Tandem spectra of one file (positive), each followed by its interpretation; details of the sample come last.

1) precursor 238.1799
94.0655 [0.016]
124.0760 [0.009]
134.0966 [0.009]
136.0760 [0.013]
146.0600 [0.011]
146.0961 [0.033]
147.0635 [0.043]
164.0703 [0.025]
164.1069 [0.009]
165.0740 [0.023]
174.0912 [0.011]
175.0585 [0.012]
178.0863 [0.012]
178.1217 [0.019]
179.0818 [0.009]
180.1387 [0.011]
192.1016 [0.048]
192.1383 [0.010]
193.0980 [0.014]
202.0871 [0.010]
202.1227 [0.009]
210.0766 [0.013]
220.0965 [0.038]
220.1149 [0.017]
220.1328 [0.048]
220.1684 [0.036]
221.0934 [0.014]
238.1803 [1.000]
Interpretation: Ion formula probably C14H24NO2+. RT = 1.6 min

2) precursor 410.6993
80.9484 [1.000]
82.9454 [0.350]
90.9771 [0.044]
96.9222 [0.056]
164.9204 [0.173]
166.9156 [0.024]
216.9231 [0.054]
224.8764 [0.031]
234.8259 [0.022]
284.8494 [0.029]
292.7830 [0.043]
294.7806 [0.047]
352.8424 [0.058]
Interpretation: Likely inorganic or metal-containing ion. Confidence 0.80. RT = 0.8 min

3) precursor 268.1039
136.0618 [1.000] "C5H6N5+ protonated adenine"
209.1284 [0.031]
250.1413 [0.048]
Interpretation: [M+H]+ of C10H13N5O4, probably Adenosine, Nc1ncnc2c1ncn2C1OC(CO)C(O)C1O. Confidence 0.79. RT = 0.9 min.
Possible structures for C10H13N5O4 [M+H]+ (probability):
Adenosine, Nc1ncnc2c1ncn2C1OC(CO)C(O)C1O (0.79)
something else (0.21)

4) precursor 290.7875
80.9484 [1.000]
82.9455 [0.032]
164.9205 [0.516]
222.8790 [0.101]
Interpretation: Likely inorganic or metal-containing ion. Confidence 0.80. RT = 0.7 min

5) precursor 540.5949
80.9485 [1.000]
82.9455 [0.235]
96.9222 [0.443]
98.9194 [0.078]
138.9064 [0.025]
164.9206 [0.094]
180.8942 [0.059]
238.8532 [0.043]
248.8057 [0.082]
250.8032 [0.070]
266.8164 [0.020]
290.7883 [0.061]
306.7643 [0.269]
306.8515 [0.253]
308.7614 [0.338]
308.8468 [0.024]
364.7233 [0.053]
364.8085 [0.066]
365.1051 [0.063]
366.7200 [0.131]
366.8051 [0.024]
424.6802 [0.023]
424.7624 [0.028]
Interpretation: Likely inorganic or metal-containing ion. Confidence 0.65. RT = 0.6 min

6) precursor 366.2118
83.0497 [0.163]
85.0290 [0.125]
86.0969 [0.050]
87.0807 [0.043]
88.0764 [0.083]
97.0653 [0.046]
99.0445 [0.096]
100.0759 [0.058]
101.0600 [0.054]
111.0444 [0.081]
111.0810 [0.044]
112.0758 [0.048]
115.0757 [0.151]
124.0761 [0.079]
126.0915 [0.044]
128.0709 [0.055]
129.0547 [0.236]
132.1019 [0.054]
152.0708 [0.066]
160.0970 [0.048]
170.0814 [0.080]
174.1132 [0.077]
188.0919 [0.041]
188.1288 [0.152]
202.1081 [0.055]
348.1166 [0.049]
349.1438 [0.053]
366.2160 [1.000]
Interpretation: Formula candidates: C16H32NO8+ (score 0.86, explains 92%). Assuming C16H32NO8+: fragments: 202.1081 C9H16NO4+, 188.1288 C9H18NO3+, 188.0919 C8H14NO4+, 174.1132 C8H16NO3+, 170.0814 C8H12NO3+, 160.0970 C7H14NO3+, 152.0708 C8H10NO2+, 129.0547 C6H9O3+, 115.0757 C6H11O2+, 111.0810 C7H11O+, 111.0444 C6H7O2+, 101.0600 C5H9O2+, 99.0445 C5H7O2+, 97.0653 C6H9O+, 87.0807 C5H11O+, 85.0290 C4H5O2+, 83.0497 C5H7O+. RT = 1.2 min

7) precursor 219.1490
81.0342 [0.011] "C5H5O+"
83.0499 [0.008] "C5H7O+"
85.0288 [0.016]
93.0706 [0.010] "C7H9+"
95.0499 [0.011] "C6H7O+"
97.0291 [0.008]
99.0448 [0.012]
127.0590 [0.008]
133.0896 [0.008]
139.0590 [0.009]
147.1048 [0.010] "C10H13N+•"
154.9328 [0.008]
158.0972 [0.011] "C11H12N+ (loss of C2H7NO)"
160.0760 [0.011] "C10H10NO+ (loss of C3H9N)"
160.0876 [0.009]
160.1122 [0.038] "C11H14N+ (loss of C2H5NO)"
164.1191 [0.008]
172.9423 [0.032]
174.0910 [0.015] "C11H12NO+ (loss of C2H7N)"
174.1274 [0.048] "C12H16N+ (loss of CH3NO)"
175.0869 [0.012] "C10H11N2O+ (loss of C3H8)"
190.9532 [0.025]
191.0809 [0.014]
195.9599 [0.009]
201.1017 [0.014]
202.0869 [0.008]
202.1226 [0.101] "C13H16NO+ (loss of NH3)"
219.1486 [1.000] "C13H19N2O+ (precursor)"
Interpretation: C13H19N2O+; most likely C13H18N2O as [M+H]+. No structure assigned. Confidence 0.74. RT = 1.0 min

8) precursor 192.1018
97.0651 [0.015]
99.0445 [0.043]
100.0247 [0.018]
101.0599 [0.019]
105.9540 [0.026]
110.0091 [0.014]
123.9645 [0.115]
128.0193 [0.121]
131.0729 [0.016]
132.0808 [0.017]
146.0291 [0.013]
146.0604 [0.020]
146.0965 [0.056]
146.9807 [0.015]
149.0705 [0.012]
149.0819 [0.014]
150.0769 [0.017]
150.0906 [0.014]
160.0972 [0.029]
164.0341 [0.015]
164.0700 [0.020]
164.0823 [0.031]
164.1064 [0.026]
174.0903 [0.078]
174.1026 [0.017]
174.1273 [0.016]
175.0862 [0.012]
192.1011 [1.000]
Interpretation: Ion formula probably C11H14NO2+. RT = 1.0 min

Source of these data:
Source given for the study: environmental samples
Mass spectrometer: Q Exactive
Material: seawater extracted on PPL resin
Setting: coastal seawater pier
Storage ph: 7
Dose: 0 ng
Treatment: xenobiotic mix spike
Time: 20 h
Study: Ocean Xenobiotoc PPL Extraction Efficiency Experiment
